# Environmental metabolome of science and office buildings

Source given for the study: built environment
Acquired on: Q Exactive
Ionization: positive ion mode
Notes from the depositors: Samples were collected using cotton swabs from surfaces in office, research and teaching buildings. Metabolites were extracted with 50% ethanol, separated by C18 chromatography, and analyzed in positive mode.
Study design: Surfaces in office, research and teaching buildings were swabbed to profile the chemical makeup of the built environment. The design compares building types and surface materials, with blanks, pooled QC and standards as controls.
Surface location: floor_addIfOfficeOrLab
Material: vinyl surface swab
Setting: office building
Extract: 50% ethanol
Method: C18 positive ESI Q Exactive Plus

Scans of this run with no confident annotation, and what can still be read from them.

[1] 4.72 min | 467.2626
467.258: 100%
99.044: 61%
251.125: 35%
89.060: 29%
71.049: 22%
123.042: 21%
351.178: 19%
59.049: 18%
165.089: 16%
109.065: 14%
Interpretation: Low-mass fragments fit 109.065 C7H9O+, 99.044 C5H7O2+, 89.060 C4H9O2+, 71.049 C4H7O+, 59.049 C3H7O+. Ranked ion formulas (unconfirmed): C24H36N4NaO4+ 0.12.

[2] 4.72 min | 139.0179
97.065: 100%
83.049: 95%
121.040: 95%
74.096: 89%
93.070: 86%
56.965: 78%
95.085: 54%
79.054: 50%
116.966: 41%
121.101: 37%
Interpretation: No confident match or formula.

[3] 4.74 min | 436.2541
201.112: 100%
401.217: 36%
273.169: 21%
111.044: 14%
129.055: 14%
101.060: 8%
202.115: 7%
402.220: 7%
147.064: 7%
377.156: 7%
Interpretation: [M+NH4]+ of C20H34O9; a weak lead is (AA-BD)2 linear, O=C(O)CCCCC(=O)OCCCCOC(=O)CCCCC(=O)OCCCCO or something close to it.
Possible structures for C20H34O9 [M+NH4]+ (probability): (AA-BD)2 linear, O=C(O)CCCCC(=O)OCCCCOC(=O)CCCCC(=O)OCCCCO (0.11); O=C(O)CCCCC(=O)OCCCCOCCCCOC(=O)CCCCC(=O)O (in silico) (0.03); none of these (0.86)
Peak formulas, by exact mass: 101.060 C5H9O2+; 111.044 C6H7O2+; 129.055 C6H9O3+; 147.064 C6H11O4+; 201.112 C10H17O4+; 273.169 C14H25O5+; 401.217 C20H33O8+ (H2O + NH3 lost)

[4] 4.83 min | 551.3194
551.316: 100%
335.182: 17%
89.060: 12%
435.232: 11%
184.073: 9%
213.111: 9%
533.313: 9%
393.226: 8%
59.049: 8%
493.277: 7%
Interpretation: Low-mass fragments fit 89.060 C4H9O2+, 59.049 C3H7O+.

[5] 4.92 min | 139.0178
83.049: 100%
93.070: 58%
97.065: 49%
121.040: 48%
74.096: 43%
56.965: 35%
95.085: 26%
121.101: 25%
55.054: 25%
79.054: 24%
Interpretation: Low-mass fragments fit 55.054 C4H7+.

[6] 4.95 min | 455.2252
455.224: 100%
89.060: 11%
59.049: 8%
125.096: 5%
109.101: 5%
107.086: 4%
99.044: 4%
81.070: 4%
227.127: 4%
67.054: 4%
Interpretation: Ion C21H36NaO9+, likely [M+Na]+ of C21H36O9; structure open.
Peak formulas, by exact mass: 59.049 C3H7O+; 67.054 C5H7+; 81.070 C6H9+; 89.060 C4H9O2+; 99.044 C5H7O2+; 107.086 C8H11+; 109.101 C8H13+; 125.096 C8H13O+; 227.127 C12H19O4+; 455.224 C21H36NaO9+ (precursor)

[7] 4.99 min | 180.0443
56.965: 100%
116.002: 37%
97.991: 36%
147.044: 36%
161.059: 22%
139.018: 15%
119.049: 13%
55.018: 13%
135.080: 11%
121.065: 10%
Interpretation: Low-mass fragments fit 55.018 C3H3O+.

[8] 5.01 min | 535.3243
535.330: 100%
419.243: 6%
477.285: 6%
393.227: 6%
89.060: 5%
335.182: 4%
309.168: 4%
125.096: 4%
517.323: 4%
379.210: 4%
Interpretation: Low-mass fragments fit 125.096 C8H13O+, 89.060 C4H9O2+.

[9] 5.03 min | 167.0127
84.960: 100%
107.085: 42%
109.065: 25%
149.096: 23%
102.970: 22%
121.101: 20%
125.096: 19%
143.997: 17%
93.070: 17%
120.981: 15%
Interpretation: Likely inorganic or metal-containing ion. A better scan would help confirm this.

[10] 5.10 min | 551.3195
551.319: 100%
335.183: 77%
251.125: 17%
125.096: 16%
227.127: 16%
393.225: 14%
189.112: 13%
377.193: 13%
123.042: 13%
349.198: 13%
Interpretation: Ion formula probably C28H48NaO9+. A better scan would help confirm this.
Peak formulas, by exact mass: 123.042 C5H8NaO2+; 125.096 C8H13O+; 189.112 C9H17O4+; 227.127 C12H19O4+; 251.125 C12H20NaO4+; 335.183 C17H28NaO5+; 349.198 C18H30NaO5+; 377.193 C19H30NaO6+; 551.319 C28H48NaO9+ (precursor)

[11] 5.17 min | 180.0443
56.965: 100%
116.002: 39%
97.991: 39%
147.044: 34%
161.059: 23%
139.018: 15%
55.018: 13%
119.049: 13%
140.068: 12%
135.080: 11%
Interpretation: Low-mass fragments fit 55.018 C3H3O+.

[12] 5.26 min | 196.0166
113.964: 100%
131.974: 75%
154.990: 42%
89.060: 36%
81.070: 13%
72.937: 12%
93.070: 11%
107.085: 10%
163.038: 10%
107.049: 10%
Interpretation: Probably not a sample metabolite as such: iron adduct ion, FeC6H10N3O+.

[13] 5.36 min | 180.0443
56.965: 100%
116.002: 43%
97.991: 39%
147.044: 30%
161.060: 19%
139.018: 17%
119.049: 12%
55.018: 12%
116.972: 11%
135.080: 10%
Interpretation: Low-mass fragments fit 55.018 C3H3O+.

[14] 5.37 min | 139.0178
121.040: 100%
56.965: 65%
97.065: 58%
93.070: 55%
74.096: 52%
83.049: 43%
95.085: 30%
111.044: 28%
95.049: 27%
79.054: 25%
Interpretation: Unassigned.

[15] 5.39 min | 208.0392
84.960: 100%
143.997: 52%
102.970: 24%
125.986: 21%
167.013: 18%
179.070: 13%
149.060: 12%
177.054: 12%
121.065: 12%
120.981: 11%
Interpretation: Probably not a sample metabolite as such: calcium adduct ion, CaC7H10N3O2+. A better scan would help confirm this.

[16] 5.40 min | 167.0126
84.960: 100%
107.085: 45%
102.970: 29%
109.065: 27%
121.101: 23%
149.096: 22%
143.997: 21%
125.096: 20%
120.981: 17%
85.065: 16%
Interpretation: Probably not a sample metabolite as such: calcium adduct ion, CaC5H7N2O2+.

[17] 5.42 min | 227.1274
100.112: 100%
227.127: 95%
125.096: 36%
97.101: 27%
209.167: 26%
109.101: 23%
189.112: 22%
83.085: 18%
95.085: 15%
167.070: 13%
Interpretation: Ion C12H19O4+, likely [M+H]+ of C12H18O4; structure open. A better scan would help confirm this.
Peak formulas, by exact mass: 83.085 C6H11+; 95.085 C7H11+; 97.101 C7H13+; 109.101 C8H13+; 125.096 C8H13O+; 167.070 C9H11O3+ (C3H8O lost); 189.112 C9H17O4+ (C3H2 lost); 227.127 C12H19O4+ (precursor)

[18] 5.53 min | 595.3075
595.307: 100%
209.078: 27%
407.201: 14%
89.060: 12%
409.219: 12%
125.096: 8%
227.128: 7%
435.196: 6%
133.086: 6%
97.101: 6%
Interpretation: Low-mass fragments fit 133.086 C6H13O3+, 125.096 C8H13O+, 97.101 C7H13+, 89.060 C4H9O2+.

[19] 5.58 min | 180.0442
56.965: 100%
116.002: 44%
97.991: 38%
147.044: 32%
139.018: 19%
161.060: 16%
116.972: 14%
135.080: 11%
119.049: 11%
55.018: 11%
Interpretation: Low-mass fragments fit 55.018 C3H3O+.

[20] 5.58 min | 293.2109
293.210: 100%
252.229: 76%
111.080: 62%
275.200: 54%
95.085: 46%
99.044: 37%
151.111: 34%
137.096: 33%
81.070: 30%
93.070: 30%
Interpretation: Ion formula C18H29O3+; adduct and structure open.
Peak formulas, by exact mass: 81.070 C6H9+; 93.070 C7H9+; 95.085 C7H11+; 99.044 C5H7O2+; 111.080 C7H11O+; 137.096 C9H13O+; 151.111 C10H15O+; 275.200 C18H27O2+ (H2O lost); 293.210 C18H29O3+ (precursor)

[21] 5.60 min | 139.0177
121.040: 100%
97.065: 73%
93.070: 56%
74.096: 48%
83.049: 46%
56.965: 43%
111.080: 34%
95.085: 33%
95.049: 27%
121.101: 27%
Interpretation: Unassigned.

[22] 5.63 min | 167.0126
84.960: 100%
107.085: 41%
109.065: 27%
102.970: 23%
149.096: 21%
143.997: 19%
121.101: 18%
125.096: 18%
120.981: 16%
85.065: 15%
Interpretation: Probably not a sample metabolite as such: calcium adduct ion, CaC5H7N2O2+. A better scan would help confirm this.

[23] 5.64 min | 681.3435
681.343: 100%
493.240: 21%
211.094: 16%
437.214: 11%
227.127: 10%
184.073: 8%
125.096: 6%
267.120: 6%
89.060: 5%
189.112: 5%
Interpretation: Low-mass fragments fit 125.096 C8H13O+, 89.060 C4H9O2+. Ranked ion formulas (unconfirmed): C37H54NaO8S+ 0.08.

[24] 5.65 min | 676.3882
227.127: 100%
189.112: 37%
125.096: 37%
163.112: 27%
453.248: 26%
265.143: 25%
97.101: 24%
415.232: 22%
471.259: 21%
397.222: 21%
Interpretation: Low-mass fragments fit 163.112 C11H15O+, 125.096 C8H13O+, 97.101 C7H13+. Ranked ion formulas (unconfirmed): C33H58NO13+ 0.19.

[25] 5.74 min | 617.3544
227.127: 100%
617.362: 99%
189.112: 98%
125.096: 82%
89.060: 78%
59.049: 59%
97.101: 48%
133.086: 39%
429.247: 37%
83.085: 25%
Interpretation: Ranked ion formulas (unconfirmed): C31H53O12+ 0.53; C32H49N4O8+ 0.18. Top candidate: [M+H]+ of C31H52O12. Under C31H53O12+: main product ions: 429.247 C22H37O8+, 227.127 C12H19O4+, 189.112 C9H17O4+, 133.086 C6H13O3+, 125.096 C8H13O+, 97.101 C7H13+, 89.060 C4H9O2+, 83.085 C6H11+, 59.049 C3H7O+.

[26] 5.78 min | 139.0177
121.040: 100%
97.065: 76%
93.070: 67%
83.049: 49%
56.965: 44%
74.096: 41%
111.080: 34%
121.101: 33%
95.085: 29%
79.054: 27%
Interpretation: Not annotated.

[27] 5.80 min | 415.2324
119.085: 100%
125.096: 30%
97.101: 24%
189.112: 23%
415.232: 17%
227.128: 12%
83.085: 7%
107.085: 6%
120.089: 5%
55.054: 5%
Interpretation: Ion formula C21H35O8+; adduct and structure open. A better scan would help confirm this.
Peak formulas, by exact mass: 55.054 C4H7+; 83.085 C6H11+; 97.101 C7H13+; 107.085 C8H11+; 119.085 C9H11+; 125.096 C8H13O+; 189.112 C9H17O4+; 227.128 C12H19O4+; 415.232 C21H35O8+ (precursor)

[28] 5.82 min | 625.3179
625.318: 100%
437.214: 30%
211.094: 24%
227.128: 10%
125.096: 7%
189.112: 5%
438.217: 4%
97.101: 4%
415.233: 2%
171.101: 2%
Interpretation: Ion formula probably C30H50NaO12+.
Peak formulas, by exact mass: 97.101 C7H13+; 125.096 C8H13O+; 171.101 C9H15O3+; 189.112 C9H17O4+; 211.094 C9H16NaO4+; 227.128 C12H19O4+; 415.233 C21H35O8+; 437.214 C21H34NaO8+; 625.318 C30H50NaO12+ (precursor)

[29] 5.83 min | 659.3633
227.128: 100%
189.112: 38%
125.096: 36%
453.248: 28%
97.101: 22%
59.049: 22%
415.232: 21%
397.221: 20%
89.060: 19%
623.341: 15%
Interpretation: Losses from the precursor: 2 H2O to 623.341. Ranked ion formulas (unconfirmed): C33H55O13+ 0.81. Top candidate: [M+H]+ of C33H54O13. Under C33H55O13+: fragment formulas: 623.341 C33H51O11+, 453.248 C24H37O8+, 415.232 C21H35O8+, 397.221 C21H33O7+, 227.128 C12H19O4+, 189.112 C9H17O4+, 125.096 C8H13O+, 97.101 C7H13+, 89.060 C4H9O2+, 59.049 C3H7O+.

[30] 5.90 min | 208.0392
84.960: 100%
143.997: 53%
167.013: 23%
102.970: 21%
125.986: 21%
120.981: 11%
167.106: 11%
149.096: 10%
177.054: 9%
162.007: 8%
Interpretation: Probably not a sample metabolite as such: calcium adduct ion, CaC7H10N3O2+. A better scan would help confirm this.
